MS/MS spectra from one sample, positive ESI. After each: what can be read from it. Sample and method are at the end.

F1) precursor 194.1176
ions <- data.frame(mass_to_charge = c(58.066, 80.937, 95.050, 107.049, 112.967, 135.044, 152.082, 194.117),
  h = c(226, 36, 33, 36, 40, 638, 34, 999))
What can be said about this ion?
Tentatively (4-carboxyphenyl)methyl-trimethylazanium, C[N+](C)(C)Cc1ccc(C(=O)O)cc1 (C11H16NO2, [M]+). Estimated probability 0.57. It comes off at 8.9 min.
Ranked candidates for C11H16NO2 [M]+: (4-carboxyphenyl)methyl-trimethylazanium, C[N+](C)(C)Cc1ccc(C(=O)O)cc1 (0.57); (3-carboxyphenyl)methyl-trimethylazanium, C[N+](C)(C)Cc1cccc(C(=O)O)c1 (0.06); not listed (0.37)
Assigned peaks: m/z 58.066 C3H8N+; m/z 95.050 C6H7O+ loss of C5H9NO; m/z 107.049 C7H7O+ loss of C4H9NO; m/z 135.044 C8H7O2+ loss of C3H9N; m/z 194.117 C11H16NO2+ precursor

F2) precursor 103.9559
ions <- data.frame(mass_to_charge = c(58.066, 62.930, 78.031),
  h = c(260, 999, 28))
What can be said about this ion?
Reads as inorganic or metal-containing ion. A better scan would help confirm this. Estimated probability 0.68. It comes off at 8.6 min.

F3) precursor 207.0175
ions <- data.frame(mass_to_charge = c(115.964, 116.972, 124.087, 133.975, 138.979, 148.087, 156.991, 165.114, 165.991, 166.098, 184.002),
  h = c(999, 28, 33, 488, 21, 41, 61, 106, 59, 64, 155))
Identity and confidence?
No confident formula. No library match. It comes off at 9.0 min.

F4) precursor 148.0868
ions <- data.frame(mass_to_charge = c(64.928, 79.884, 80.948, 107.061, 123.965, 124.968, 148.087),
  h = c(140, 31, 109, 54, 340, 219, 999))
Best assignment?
Ion formula probably C8H10N3+. It comes off at 9.2 min.

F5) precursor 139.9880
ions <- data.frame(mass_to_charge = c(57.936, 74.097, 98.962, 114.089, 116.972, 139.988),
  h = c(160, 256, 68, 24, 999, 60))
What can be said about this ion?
Reads as inorganic or metal-containing ion. Estimated probability 0.80. It comes off at 8.6 min.

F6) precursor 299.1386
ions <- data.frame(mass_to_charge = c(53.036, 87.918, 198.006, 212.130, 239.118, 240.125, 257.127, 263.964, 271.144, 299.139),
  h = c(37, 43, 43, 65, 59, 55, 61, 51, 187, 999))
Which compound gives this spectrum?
Ion formula probably C17H19N2O3+. A better scan would help confirm this. Estimated probability 0.88. It comes off at 8.8 min.
Assigned peaks: m/z 212.130 C14H16N2+•; m/z 239.118 C15H15N2O+ loss of C2H4O2; m/z 240.125 C15H16N2O+•; m/z 271.144 C16H19N2O2+ loss of CO; m/z 299.139 C17H19N2O3+ precursor

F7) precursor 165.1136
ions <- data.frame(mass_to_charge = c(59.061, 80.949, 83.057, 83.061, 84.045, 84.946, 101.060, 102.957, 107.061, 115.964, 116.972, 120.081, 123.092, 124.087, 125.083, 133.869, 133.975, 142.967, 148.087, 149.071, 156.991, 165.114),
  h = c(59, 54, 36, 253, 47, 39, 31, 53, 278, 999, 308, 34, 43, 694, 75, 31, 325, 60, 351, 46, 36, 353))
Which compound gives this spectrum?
Ion formula probably C8H13N4+. It comes off at 8.6 min.

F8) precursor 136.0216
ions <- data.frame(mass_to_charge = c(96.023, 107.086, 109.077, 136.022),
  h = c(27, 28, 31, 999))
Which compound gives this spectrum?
Ion formula probably C7H6NS+. It comes off at 9.4 min.

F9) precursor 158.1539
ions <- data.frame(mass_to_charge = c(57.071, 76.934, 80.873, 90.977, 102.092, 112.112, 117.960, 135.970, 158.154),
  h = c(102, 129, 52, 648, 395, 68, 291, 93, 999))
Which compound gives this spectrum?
Ion C9H20NO+, likely [M+H]+ of C9H19NO; structure open. It comes off at 9.0 min.

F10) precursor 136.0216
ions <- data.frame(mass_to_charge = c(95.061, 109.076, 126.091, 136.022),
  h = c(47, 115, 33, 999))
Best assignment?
Ion formula probably C7H6NS+. It comes off at 8.9 min.

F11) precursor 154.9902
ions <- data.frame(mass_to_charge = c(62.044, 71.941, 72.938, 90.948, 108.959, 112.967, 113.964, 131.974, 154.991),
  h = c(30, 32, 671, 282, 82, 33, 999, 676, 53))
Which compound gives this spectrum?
Reads as inorganic or metal-containing ion. Estimated probability 0.80. It comes off at 8.7 min.

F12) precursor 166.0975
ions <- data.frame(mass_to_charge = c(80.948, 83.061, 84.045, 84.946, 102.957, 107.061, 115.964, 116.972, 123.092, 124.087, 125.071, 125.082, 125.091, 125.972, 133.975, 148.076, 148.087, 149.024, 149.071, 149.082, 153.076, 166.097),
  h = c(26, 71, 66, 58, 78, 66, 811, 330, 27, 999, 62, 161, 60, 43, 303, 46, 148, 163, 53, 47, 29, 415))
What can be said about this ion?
Ion formula C8H12N3O+; adduct and structure open. A better scan would help confirm this. It comes off at 9.0 min.

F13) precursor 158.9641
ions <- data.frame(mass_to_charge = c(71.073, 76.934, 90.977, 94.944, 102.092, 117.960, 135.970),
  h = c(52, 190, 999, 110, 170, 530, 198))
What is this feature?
Reads as inorganic or metal-containing ion. Estimated probability 0.80. It comes off at 9.0 min.

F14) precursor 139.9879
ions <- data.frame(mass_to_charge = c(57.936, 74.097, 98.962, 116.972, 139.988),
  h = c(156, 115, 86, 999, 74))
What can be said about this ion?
Reads as inorganic or metal-containing ion. Estimated probability 0.80. It comes off at 9.1 min.

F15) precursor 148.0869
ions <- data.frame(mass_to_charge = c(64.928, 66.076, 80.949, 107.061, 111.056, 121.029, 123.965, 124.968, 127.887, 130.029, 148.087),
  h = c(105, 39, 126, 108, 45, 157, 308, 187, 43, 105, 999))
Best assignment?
Ion formula probably C8H10N3+. It comes off at 8.7 min.

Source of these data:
Source: Rattus norvegicus
Acquired on: Q Exactive
Study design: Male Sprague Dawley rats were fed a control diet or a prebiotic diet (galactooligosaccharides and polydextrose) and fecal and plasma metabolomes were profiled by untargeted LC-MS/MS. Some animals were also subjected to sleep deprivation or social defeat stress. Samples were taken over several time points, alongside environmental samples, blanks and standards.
Treatment: prebiotic diet (GOS and polydextrose)
Material: blood plasma
Method: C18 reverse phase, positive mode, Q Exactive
Latitude and longitude as deposited: 42.06 N, 87.67 W
Sleep: ad libitum
Time: time point 4
Extract: methanol-water methanol-water (4:1)
Strain: Sprague Dawley
Data set: ONR Primary - Stool and Plasma
Repository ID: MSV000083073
